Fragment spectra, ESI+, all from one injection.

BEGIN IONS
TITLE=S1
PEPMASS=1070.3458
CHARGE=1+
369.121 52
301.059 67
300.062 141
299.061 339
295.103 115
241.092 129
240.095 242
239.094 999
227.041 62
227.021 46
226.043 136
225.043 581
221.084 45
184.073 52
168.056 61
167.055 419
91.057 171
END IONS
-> Likely siloxane background ion. Confidence 0.95. Observed at 22.9 min. Collision energy 27.5.

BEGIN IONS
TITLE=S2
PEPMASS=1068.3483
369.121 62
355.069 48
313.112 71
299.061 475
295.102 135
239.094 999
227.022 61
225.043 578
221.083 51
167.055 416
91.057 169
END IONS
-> Likely siloxane background ion. Confidence 0.95. Observed at 22.9 min. Collision energy 27.5.

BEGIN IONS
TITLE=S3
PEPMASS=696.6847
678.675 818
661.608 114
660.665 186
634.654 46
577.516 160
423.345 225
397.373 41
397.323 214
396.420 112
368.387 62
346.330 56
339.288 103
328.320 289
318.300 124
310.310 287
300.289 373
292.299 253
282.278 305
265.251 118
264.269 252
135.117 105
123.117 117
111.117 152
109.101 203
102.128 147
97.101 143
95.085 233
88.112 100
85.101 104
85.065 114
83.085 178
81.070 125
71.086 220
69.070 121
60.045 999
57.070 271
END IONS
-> Ion C44H90NO4+, likely [M+H]+ of C44H89NO4; structure open. Class: Sphingolipids. Confidence 0.90. Observed at 22.9 min. Collision energy 27.5.
Peak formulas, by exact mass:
57.070 C4H9+
60.045 C2H6NO+
69.070 C5H9+
71.086 C5H11+
81.070 C6H9+
83.085 C6H11+
85.065 C5H9O+
85.101 C6H13+
88.112 C5H14N+
95.085 C7H11+
97.101 C7H13+
102.128 C6H16N+
109.101 C8H13+
111.117 C8H15+
123.117 C9H15+
135.117 C10H15+
264.269 C18H34N+
282.278 C18H36NO+
292.299 C20H38N+
300.289 C18H38NO2+
310.310 C20H40NO+
318.300 C18H40NO3+
328.320 C20H42NO2+
339.288 C21H39O3+
346.330 C20H44NO3+
396.420 C26H54NO+
660.665 C44H86NO2+ (loss of 2 H2O)
678.675 C44H88NO3+ (loss of H2O)

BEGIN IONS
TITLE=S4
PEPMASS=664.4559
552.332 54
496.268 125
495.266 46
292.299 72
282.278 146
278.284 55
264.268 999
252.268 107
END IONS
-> Ion formula C42H64O4P+; adduct and structure open. What was isolated is the M+1 isotope of that ion. The spectrum may be mixed. Observed at 23.0 min. Collision energy 27.5.

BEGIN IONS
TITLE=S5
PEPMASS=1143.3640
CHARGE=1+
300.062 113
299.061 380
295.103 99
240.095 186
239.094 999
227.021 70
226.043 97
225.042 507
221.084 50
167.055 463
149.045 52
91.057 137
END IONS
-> Likely siloxane background ion. Confidence 0.95. Observed at 23.1 min. Collision energy 27.5.

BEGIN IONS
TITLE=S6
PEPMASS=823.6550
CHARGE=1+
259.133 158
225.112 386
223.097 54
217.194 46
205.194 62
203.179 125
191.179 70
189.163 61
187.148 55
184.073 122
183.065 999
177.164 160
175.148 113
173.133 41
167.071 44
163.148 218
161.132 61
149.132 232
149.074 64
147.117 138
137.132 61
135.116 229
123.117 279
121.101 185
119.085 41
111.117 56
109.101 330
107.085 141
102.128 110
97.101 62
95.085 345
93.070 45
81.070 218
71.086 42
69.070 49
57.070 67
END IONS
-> Small ions: 163.148 C12H19+, 161.132 C12H17+, 149.132 C11H17+, 147.117 C11H15+, 137.132 C10H17+, 135.116 C10H15+, 123.117 C9H15+, 121.101 C9H13+, 111.117 C8H15+, 109.101 C8H13+, 107.085 C8H11+, 102.128 C6H16N+, 97.101 C7H13+, 95.085 C7H11+, 81.070 C6H9+, 57.070 C4H9+. Observed at 23.1 min. Collision energy 27.5.

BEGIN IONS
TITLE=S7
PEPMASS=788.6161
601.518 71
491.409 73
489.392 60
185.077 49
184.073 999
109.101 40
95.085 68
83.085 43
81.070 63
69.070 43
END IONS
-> Probably PC 36:1, C44H86NO8P, as [M+H]+. Confidence 0.83. The spectrum may be mixed. Observed at 23.1 min. Collision energy 27.5.
Peak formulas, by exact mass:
69.070 C5H9+
81.070 C6H9+
83.085 C6H11+
95.085 C7H11+
109.101 C8H13+
491.409 C31H55O4+

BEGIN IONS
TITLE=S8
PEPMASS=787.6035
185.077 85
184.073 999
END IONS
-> Ion formula C44H85NO8P+; adduct and structure open. Class: Glycerophospholipids. What was isolated is the M+1 isotope of that ion. Confidence 0.96. Observed at 23.2 min. Collision energy 27.5.

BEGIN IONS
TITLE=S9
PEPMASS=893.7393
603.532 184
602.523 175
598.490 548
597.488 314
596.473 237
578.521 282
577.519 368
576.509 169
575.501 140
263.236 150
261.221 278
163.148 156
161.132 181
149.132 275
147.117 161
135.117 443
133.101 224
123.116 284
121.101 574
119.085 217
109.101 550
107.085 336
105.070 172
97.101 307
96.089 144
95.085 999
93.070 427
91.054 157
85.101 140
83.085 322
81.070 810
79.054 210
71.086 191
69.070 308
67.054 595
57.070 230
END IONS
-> Tentative composition C57H98NO6+. Observed at 23.2 min. Collision energy 27.5.

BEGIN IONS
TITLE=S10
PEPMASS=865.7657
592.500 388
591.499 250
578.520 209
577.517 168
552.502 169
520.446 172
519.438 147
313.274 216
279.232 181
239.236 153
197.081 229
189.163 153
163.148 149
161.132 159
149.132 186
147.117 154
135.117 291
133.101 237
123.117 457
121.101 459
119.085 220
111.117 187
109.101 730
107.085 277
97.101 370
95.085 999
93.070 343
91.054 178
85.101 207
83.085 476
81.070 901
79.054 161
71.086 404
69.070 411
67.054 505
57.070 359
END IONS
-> Tentative composition C53H102NO7+. Observed at 23.2 min. Collision energy 27.5.

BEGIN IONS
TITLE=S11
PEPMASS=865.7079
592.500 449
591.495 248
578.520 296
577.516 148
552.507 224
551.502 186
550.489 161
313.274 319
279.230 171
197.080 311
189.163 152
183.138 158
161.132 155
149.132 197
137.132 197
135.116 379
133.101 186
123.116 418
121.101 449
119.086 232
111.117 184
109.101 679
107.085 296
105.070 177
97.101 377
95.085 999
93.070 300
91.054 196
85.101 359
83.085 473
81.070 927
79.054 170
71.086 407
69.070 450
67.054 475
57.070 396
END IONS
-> Tentative composition C55H94NO6+. The spectrum may be mixed. Observed at 23.2 min. Collision energy 27.5.

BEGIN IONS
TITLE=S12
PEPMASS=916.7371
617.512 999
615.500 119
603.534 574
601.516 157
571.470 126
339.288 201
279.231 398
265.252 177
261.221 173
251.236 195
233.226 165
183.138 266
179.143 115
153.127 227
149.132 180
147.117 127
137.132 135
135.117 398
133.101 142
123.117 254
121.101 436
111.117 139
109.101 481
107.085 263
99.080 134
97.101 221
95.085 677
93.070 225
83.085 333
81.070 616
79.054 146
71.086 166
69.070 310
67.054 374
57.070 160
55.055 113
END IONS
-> Tentative composition C59H98NO6+. The spectrum may be mixed. Observed at 23.2 min. Collision energy 27.5.
Peak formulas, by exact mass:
55.055 C4H7+
57.070 C4H9+
67.054 C5H7+
69.070 C5H9+
71.086 C5H11+
79.054 C6H7+
81.070 C6H9+
83.085 C6H11+
93.070 C7H9+
95.085 C7H11+
97.101 C7H13+
99.080 C6H11O+
107.085 C8H11+
109.101 C8H13+
111.117 C8H15+
121.101 C9H13+
123.117 C9H15+
133.101 C10H13+
135.117 C10H15+
137.132 C10H17+
147.117 C11H15+
149.132 C11H17+
153.127 C10H17O+
179.143 C12H19O+
183.138 C11H19O2+
233.226 C17H29+
251.236 C17H31O+
261.221 C18H29O+
265.252 C18H33O+
279.231 C18H31O2+
339.288 C21H39O3+
571.470 C37H63O4+
601.516 C39H69O4+
603.534 C39H71O4+
617.512 C39H69O5+

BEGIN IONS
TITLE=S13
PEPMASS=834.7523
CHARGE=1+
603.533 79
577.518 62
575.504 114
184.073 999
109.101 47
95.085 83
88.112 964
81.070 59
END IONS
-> Small ions: 95.085 C7H11+, 88.112 C5H14N+, 81.070 C6H9+. The spectrum may be mixed. Observed at 23.3 min. Collision energy 27.5.

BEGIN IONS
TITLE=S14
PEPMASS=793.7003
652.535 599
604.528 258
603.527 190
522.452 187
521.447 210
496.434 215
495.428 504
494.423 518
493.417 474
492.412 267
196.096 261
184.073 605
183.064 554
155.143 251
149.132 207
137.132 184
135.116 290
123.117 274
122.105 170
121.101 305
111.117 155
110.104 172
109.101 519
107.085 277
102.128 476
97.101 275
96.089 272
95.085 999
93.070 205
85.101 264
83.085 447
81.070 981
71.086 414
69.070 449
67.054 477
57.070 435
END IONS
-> Small ions: 155.143 C10H19O+, 149.132 C11H17+, 137.132 C10H17+, 135.116 C10H15+, 123.117 C9H15+, 121.101 C9H13+, 111.117 C8H15+, 109.101 C8H13+, 107.085 C8H11+, 102.128 C6H16N+, 97.101 C7H13+, 95.085 C7H11+, 93.070 C7H9+, 85.101 C6H13+, 83.085 C6H11+, 81.070 C6H9+, 71.086 C5H11+, 69.070 C5H9+, 67.054 C5H7+, 57.070 C4H9+. Observed at 23.3 min. Collision energy 27.5.

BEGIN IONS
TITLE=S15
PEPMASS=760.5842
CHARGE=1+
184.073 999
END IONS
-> Probably PC 34:1, C42H82NO8P, as [M+H]+. Confidence 0.89. Observed at 23.3 min. Collision energy 27.5.

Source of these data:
Instrument: Thermo Q Exactive Orbitrap
Sample: method: positive mode; run type: pooled QC; material: Heart; sample source: Heart; treatment: High Fat Diet; chromatography: Reversed phase; Imtakt Cadenza CD-C18 (150 x 2.1mm, 3um)
Data set: Effect of high fat diet on heart lipidome in CHCHD10 mutant mice
Accession: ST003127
